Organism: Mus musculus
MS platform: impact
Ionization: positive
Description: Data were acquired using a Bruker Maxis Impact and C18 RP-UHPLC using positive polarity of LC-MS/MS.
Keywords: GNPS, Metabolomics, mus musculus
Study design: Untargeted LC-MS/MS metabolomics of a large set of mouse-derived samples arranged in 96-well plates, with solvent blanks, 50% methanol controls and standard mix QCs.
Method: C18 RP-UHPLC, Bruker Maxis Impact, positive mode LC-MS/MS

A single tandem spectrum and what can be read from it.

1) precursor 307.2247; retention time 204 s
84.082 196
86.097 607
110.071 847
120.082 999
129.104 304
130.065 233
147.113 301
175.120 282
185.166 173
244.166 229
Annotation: Fragments with one fitting formula: 147.113 C6H15N2O2+, 86.097 C5H12N+, 84.082 C5H10N+. Commonly read as 86.097 (leucine or isoleucine immonium), 84.082 (lysine or pipecolate immonium), though other structures fit.
